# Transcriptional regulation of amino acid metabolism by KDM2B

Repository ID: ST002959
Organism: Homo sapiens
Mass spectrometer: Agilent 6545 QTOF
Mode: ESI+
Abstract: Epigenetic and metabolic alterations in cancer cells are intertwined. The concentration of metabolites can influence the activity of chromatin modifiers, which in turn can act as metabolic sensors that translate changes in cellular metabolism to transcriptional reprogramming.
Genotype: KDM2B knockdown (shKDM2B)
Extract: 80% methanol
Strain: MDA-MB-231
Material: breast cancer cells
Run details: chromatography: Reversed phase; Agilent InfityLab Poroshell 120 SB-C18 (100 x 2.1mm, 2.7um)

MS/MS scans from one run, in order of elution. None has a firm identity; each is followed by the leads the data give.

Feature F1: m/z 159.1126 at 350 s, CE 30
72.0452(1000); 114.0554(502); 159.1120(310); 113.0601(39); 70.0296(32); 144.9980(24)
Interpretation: [M+H]+ of C7H14N2O2; a weak lead is N,N-dimethylmorpholine-4-carboxamide, CN(C)C(=O)N1CCOCC1 or something close to it.
Possible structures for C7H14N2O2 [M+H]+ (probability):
  N,N-dimethylmorpholine-4-carboxamide, CN(C)C(=O)N1CCOCC1 40%
  none of these 60%
Peak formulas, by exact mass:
  m/z 72.0452 C3H6NO+ (C4H9NO lost)
  m/z 114.0554 C5H8NO2+ (C2H7N lost)
  m/z 159.1120 precursor

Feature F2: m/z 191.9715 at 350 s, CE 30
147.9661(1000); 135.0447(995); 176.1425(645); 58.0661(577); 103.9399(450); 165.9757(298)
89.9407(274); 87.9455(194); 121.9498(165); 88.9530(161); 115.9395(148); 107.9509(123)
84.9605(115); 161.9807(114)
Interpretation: Likely inorganic or metal-containing ion.

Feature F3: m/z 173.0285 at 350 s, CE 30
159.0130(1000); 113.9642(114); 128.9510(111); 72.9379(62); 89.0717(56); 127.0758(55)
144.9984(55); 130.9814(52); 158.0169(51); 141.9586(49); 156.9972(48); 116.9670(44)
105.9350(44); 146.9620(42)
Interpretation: Likely inorganic or metal-containing ion.

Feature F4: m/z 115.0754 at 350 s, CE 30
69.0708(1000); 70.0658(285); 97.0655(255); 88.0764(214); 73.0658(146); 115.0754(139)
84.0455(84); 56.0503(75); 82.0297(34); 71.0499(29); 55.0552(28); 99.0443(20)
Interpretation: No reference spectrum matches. Formula: undetermined. Mass differences fit H2O to 97.0655, C2H2O to 73.0658, CH2O2 to 69.0708. Fragments with one fitting formula: 97.0655 C6H9O+, 70.0658 C4H8N+, 56.0503 C3H6N+.

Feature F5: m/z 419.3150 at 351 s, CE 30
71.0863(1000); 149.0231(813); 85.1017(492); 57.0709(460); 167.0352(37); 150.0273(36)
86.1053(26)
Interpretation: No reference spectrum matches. Formula: undetermined. Fragments with one fitting formula: 85.1017 C6H13+, 71.0863 C5H11+.

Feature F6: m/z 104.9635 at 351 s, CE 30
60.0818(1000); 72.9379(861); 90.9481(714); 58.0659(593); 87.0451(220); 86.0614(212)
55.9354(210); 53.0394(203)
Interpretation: Probably not a sample metabolite as such: iron adduct ion, FeCH5O2+.

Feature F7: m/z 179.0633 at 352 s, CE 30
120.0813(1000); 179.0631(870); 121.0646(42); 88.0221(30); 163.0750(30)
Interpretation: Likely formula C9H10N2S ([M+H]+, ion C9H11N2S+).
Peak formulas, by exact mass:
  m/z 120.0813 C8H10N+ (CHNS lost)
  m/z 179.0631 precursor

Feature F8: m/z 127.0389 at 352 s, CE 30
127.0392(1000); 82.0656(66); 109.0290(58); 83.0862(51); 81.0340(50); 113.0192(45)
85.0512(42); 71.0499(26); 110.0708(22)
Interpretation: Tentative composition C6H7O3+.

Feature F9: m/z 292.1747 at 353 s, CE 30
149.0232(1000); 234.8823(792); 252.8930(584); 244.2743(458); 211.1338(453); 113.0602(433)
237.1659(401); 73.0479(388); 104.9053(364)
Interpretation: Tentative composition C13H26NO6+. Much of the strong signal is not assigned to this ion.

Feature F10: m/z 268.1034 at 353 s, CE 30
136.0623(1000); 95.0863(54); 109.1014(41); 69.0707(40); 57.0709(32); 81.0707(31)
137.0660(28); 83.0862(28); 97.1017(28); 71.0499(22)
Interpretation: Likely Adenosine, Nc1ncnc2c1ncn2C1OC(CO)C(O)C1O or a close isomer (C10H13N5O4, [M+H]+). Class: Purine nucleosides.
Possible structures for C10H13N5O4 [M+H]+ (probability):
  Adenosine, Nc1ncnc2c1ncn2C1OC(CO)C(O)C1O 40%
  none of these 60%
Peak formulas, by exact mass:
  m/z 69.0707 C5H9+
  m/z 95.0863 C7H11+
  m/z 136.0623 C5H6N5+

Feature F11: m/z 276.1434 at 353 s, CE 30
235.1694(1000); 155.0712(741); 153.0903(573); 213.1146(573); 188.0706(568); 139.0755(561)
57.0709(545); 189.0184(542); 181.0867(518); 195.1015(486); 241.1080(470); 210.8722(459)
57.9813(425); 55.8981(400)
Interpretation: Composition C12H22NO6+; not identified further. This scan alone may not settle the call.

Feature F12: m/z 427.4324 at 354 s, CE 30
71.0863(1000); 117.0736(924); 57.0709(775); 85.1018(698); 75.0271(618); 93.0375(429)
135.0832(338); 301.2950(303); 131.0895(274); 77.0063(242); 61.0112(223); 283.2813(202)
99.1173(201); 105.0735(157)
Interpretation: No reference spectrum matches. Formula: undetermined. Fragments with one fitting formula: 99.1173 C7H15+, 85.1018 C6H13+, 71.0863 C5H11+.

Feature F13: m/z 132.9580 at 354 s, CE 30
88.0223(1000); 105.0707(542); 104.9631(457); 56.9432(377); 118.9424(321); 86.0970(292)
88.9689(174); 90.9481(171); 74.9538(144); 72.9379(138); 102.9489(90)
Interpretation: Likely inorganic or metal-containing ion. The spectrum may be mixed.

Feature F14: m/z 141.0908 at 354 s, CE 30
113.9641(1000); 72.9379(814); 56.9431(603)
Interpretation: Composition C8H13O2+; not identified further. This scan alone may not settle the call. Much of the strong signal is not assigned to this ion.

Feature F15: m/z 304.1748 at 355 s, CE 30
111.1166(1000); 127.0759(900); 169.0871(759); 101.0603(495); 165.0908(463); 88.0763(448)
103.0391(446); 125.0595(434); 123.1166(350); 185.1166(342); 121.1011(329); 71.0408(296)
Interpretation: Composition C14H26NO6+; not identified further. This scan alone may not settle the call.
Peak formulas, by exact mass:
  m/z 101.0603 C5H9O2+
  m/z 103.0391 C4H7O3+
  m/z 111.1166 C8H15+
  m/z 121.1011 C9H13+
  m/z 123.1166 C9H15+
  m/z 125.0595 C7H9O2+
  m/z 127.0759 C7H11O2+
  m/z 165.0908 C10H13O2+
  m/z 169.0871 C9H13O3+
